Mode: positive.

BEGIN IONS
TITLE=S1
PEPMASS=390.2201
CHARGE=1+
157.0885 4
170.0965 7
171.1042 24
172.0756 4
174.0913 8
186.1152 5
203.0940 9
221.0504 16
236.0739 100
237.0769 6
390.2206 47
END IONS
Ion C21H32N3O2S+, likely [M+H]+ of C21H31N3O2S; structure open. Confidence 0.80. tR 35.1 min.
Peak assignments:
170.0965 = C12H12N+
172.0756 = C11H10NO+
236.0739 = C12H14NO2S+
390.2206 = C21H32N3O2S+ precursor
Structure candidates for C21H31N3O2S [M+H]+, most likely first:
0.13 CCCCCCCCC=NNS(=O)(=O)c1cccc2c(N(C)C)cccc12 (in silico)
0.87 other

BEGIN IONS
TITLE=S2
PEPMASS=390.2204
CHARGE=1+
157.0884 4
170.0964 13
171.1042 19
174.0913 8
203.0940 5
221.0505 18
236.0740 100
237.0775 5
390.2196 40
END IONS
Ion C21H32N3O2S+, likely [M+H]+ of C21H31N3O2S; structure open. Confidence 0.80. tR 33.7 min.
Peak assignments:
170.0964 = C12H12N+
236.0740 = C12H14NO2S+
390.2196 = C21H32N3O2S+ precursor
Structure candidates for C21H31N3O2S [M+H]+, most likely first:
0.13 CCCCCCCCC=NNS(=O)(=O)c1cccc2c(N(C)C)cccc12 (in silico)
0.87 other

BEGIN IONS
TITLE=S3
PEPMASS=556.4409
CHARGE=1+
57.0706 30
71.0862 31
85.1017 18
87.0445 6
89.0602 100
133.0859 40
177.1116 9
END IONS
[M+NH4]+ of C28H58O9; a weak lead is Octaethylene glycol monododecyl ether, CCCCCCCCCCCCOCCOCCOCCOCCOCCOCCOCCOCCO or something close to it. Class: Organooxygen compounds. Confidence 0.53. tR 35.0 min.
Peak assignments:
57.0706 = C4H9+
71.0862 = C5H11+
85.1017 = C6H13+
87.0445 = C4H7O2+
89.0602 = C4H9O2+
133.0859 = C6H13O3+
177.1116 = C8H17O4+
Structure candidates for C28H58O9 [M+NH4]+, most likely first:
0.44 Octaethylene glycol monododecyl ether, CCCCCCCCCCCCOCCOCCOCCOCCOCCOCCOCCOCCO
0.56 other

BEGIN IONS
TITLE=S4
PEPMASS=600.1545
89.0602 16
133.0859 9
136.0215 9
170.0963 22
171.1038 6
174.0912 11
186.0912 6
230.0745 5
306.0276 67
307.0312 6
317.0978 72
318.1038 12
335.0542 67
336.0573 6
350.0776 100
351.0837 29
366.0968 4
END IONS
Fragments with one fitting formula: 89.0602 C4H9O2+. Tentative formulas, best first: C29H30NO11S+, score 0.09. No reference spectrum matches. tR 35.2 min.

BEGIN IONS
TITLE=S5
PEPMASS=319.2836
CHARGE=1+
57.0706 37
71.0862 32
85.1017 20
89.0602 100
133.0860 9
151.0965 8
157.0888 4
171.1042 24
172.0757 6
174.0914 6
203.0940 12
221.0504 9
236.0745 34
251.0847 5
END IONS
Ion C18H39O4+, likely [M+H]+ of C18H38O4; structure open. Class: Organooxygen compounds. Confidence 0.93. tR 35.8 min.
Peak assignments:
57.0706 = C4H9+
71.0862 = C5H11+
85.1017 = C6H13+
151.0965 = C6H15O4+
Structure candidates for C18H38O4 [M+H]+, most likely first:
0.30 Triethylene Glycol Monododecyl Ether, CCCCCCCCCCCCOCCOCCOCCO
0.70 other

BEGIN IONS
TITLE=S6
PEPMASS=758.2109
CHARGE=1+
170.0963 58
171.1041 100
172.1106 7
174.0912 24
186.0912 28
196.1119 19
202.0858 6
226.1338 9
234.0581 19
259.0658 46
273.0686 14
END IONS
Tentative formulas, best first: C32H40NO20+, score 0.40. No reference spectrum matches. tR 34.7 min.

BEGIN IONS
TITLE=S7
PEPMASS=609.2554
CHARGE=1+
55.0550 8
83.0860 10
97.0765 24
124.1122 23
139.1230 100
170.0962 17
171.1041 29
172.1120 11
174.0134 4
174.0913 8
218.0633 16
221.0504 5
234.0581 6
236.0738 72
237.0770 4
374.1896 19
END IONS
Fragments with one fitting formula: 83.0860 C6H11+, 55.0550 C4H7+. Formula: undetermined. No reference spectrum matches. tR 33.8 min.

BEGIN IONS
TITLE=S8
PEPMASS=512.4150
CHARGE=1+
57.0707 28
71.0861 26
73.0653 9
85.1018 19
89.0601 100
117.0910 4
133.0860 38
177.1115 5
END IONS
[M+NH4]+ of C26H54O8; a weak lead is Dodecylheptaglycol, CCCCCCCCCCCCOCCOCCOCCOCCOCCOCCOCCO or something close to it. Class: Organooxygen compounds. Confidence 0.52. tR 35.2 min.
Peak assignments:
57.0707 = C4H9+
71.0861 = C5H11+
73.0653 = C4H9O+
85.1018 = C6H13+
89.0601 = C4H9O2+
117.0910 = C6H13O2+
133.0860 = C6H13O3+
177.1115 = C8H17O4+
Structure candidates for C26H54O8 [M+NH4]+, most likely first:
0.33 Dodecylheptaglycol, CCCCCCCCCCCCOCCOCCOCCOCCOCCOCCOCCO
0.67 other

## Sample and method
Source given for the study: environmental samples
This injection: method: carbonyl derivatization
Project: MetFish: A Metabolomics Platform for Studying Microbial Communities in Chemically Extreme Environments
